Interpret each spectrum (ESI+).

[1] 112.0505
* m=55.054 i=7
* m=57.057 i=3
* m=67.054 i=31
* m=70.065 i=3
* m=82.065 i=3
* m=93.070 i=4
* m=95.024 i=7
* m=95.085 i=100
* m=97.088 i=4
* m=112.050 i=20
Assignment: The ion is C4H6N3O+. Much of the strong signal is not assigned to this ion. The spectrum may be mixed. Retention time: 333 s. CE 57.

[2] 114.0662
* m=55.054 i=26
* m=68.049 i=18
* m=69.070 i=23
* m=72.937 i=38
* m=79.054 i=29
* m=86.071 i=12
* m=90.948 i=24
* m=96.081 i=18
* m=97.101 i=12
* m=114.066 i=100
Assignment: Ion formula probably C4H8N3O+. The spectrum may be mixed. Retention time: 333 s. CE 57.

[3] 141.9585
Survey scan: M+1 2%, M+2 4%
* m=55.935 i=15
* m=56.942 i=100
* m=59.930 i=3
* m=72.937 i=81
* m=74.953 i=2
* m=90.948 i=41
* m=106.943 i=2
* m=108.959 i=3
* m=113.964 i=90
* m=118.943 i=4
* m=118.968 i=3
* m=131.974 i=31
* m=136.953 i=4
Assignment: Reads as inorganic or metal-containing ion. Retention time: 334 s. CE 57.

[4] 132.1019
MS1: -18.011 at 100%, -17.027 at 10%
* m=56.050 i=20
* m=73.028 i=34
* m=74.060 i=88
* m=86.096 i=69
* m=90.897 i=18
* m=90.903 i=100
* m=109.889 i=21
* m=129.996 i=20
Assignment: C6H14NO2+; most likely C6H13NO2 as [M+H]+. No structure assigned. Retention time: 335 s. CE 57.
Assigned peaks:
56.050 C3H6N+ (C3H8O2 lost)
73.028 C3H5O2+ (C3H9N lost)
74.060 C3H8NO+ (C3H6O lost)
86.096 C5H12N+ (CH2O2 lost)
Ranked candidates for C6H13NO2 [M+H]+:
Isoleucine, CCC(C)C(N)C(=O)O 15%
other 85%

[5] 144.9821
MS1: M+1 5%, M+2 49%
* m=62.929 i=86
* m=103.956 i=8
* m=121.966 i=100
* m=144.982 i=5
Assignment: Reads as inorganic or metal-containing ion. Retention time: 335 s. CE 57.

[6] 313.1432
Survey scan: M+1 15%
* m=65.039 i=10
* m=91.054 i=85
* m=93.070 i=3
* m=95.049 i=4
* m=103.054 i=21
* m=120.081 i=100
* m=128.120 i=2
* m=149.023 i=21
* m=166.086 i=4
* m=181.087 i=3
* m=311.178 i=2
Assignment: Low-mass fragments fit 149.023 C8H5O3+, 120.081 C8H10N+, 103.054 C8H7+, 91.054 C7H7+, 65.039 C5H5+. Possible markers: 149.023 (phthalate), 120.081 (phenylalanine immonium), 91.054 (benzyl or tropylium). Retention time: 335 s. CE 57.

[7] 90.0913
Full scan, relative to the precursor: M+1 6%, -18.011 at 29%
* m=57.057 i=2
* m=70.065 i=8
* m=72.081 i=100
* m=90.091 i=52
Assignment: Likely Dimethylethanolamine, CN(C)CCO (C4H11NO, [M+H]+). Retention time: 336 s. CE 57.
Assigned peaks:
72.081 C4H10N+ (H2O lost)
90.091 C4H12NO+ precursor
Ranked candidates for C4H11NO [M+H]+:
Dimethylethanolamine, CN(C)CCO 77%
other 23%

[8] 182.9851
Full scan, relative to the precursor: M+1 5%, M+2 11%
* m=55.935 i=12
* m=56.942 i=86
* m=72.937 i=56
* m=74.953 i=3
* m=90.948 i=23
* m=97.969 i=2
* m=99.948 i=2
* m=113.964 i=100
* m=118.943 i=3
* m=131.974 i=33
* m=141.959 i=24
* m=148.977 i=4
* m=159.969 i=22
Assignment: Reads as inorganic or metal-containing ion. Retention time: 336 s. CE 57.

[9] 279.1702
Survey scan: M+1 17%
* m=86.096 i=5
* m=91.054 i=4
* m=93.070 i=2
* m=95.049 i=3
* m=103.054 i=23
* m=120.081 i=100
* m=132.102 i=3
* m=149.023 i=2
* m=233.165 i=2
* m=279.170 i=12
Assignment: [M+H]+ of C15H22N2O3; a weak lead is 2-[[(2S)-2-amino-3-phenylpropanoyl]amino]hexanoic acid, CCCCC(NC(=O)C(N)Cc1ccccc1)C(=O)O or something close to it. Retention time: 337 s. CE 57.
Assigned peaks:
86.096 C5H12N+
103.054 C8H7+
120.081 C8H10N+
279.170 C15H23N2O3+ precursor

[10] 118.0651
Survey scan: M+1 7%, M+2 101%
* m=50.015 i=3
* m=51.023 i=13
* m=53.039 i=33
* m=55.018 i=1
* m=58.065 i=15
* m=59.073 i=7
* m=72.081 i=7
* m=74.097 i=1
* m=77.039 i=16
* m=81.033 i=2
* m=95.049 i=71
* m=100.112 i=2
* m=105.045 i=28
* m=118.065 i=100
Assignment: The ion is C8H8N+. Retention time: 337 s. CE 57.

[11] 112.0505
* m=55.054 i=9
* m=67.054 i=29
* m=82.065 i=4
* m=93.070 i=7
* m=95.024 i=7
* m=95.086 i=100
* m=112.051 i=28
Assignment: The ion is C4H6N3O+. The spectrum may be mixed. Retention time: 337 s. CE 57.

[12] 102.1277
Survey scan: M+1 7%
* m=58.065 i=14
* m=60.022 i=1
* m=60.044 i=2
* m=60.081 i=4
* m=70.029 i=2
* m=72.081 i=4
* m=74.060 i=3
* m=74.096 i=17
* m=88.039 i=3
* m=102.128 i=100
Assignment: Likely Triethylamine, CCN(CC)CC (C6H15N, [M+H]+). Class: Organonitrogen compounds. Retention time: 337 s. CE 57.
Assigned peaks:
58.065 C3H8N+ (C3H8 lost)
60.081 C3H10N+ (C3H6 lost)
72.081 C4H10N+ (C2H6 lost)
74.096 C4H12N+ (C2H4 lost)
102.128 C6H16N+ precursor
Ranked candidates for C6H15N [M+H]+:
Triethylamine, CCN(CC)CC 74%
other 26%

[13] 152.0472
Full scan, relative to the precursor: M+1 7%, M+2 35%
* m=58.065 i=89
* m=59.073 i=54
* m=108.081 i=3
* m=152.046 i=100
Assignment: C6H11KNO+; most likely C6H11NO as [M+K]+. No structure assigned. Another ion of the same compound would help confirm this. Retention time: 338 s. CE 57.
Assigned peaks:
58.065 C3H8N+ (C3H3KO lost)
152.046 C6H11KNO+ precursor

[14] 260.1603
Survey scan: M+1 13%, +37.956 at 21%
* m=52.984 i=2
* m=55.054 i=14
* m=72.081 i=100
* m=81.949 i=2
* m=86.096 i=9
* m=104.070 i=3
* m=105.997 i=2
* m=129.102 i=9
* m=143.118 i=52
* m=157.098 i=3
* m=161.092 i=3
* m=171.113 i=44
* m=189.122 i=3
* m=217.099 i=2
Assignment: [M+H]+ of C11H21N3O4; a weak lead is Val-Ala-Ala, CC(NC(=O)C(C)NC(=O)C(N)C(C)C)C(=O)O or something close to it. Retention time: 338 s. CE 57.
Assigned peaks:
55.054 C4H7+
72.081 C4H10N+
86.096 C5H12N+
129.102 C6H13N2O+
143.118 C7H15N2O+
171.113 C8H15N2O2+ (C3H7NO2 lost)
Ranked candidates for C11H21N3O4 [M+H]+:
Val-Ala-Ala, CC(NC(=O)C(C)NC(=O)C(N)C(C)C)C(=O)O 70%
other 30%

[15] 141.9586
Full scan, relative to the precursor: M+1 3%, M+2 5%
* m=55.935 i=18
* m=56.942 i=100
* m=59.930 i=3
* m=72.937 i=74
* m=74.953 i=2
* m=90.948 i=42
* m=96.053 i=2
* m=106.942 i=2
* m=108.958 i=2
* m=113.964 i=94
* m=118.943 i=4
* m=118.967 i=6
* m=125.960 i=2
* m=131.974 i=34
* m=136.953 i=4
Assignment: Reads as inorganic or metal-containing ion. Retention time: 339 s. CE 57.

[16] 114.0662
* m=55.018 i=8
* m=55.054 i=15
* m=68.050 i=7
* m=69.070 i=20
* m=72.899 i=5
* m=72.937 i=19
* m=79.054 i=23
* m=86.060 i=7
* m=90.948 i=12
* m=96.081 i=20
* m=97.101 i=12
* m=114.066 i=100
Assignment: The ion is C4H8N3O+. The spectrum may be mixed. Retention time: 339 s. CE 57.

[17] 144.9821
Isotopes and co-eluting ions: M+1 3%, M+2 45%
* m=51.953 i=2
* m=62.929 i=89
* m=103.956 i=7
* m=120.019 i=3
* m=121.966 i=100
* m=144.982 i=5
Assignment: Reads as inorganic or metal-containing ion. Retention time: 339 s. CE 57.

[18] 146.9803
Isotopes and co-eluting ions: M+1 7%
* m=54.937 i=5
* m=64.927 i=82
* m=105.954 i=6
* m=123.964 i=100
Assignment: Reads as inorganic or metal-containing ion. Retention time: 339 s. CE 57.

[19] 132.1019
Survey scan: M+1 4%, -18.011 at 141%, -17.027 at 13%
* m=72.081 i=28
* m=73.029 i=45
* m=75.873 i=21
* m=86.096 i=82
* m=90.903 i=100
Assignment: C6H14NO2+; most likely C6H13NO2 as [M+H]+. No structure assigned. Retention time: 340 s. CE 57.
Assigned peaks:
72.081 C4H10N+ (C2H4O2 lost)
73.029 C3H5O2+ (C3H9N lost)
86.096 C5H12N+ (CH2O2 lost)
Ranked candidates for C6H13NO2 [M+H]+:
Leucine, CC(C)CC(N)C(=O)O 11%
Isoleucine, CCC(C)C(N)C(=O)O 3%
other 86%

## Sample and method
Source: Homo sapiens
Acquired on: Thermo Q Exactive HF hybrid Orbitrap
Treatment: mock infection (DMEM only)
Strain: A549
Time: 4 days
Material: A549 cells
Run details: genotype: Human
Project: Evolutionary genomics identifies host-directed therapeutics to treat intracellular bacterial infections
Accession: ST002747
